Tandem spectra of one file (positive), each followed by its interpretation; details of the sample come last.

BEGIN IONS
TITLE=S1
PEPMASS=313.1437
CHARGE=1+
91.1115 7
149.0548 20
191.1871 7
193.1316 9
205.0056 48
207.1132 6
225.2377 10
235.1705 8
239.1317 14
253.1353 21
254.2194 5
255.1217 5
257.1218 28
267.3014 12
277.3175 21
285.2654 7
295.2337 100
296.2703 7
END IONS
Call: Ion formula C19H21O4+; adduct and structure open. A better scan would help confirm this. Some main peaks are unassigned, so the spectrum may be mixed. It comes off at 13.4 min.

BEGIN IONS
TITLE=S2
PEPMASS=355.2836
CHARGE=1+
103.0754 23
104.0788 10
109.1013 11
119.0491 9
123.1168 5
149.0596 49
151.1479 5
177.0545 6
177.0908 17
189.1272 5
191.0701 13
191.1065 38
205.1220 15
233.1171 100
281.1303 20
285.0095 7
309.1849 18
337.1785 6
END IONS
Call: Tentative composition C21H39O4+. This spectrum alone may not be enough to confirm it. It comes off at 13.3 min.

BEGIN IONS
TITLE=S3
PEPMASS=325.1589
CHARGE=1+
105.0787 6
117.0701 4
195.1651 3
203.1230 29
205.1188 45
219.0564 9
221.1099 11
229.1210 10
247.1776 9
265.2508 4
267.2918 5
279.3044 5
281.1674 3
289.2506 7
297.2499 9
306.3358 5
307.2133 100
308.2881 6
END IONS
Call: Ion formula C24H21O+; adduct and structure open. A better scan would help confirm this. Some main peaks are unassigned, so the spectrum may be mixed. It comes off at 13.6 min.

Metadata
Organism: Homo sapiens
Mass spectrometer: LTQ Orbitrap Velos
Sample: extract: MPLEx chloroform/methanol, organic phase; material: primary human airway epithelial cells; time: 36 h; method: lipidomics, positive mode, LTQ Orbitrap Velos, HSS T3 column; treatment: mock infection
Study: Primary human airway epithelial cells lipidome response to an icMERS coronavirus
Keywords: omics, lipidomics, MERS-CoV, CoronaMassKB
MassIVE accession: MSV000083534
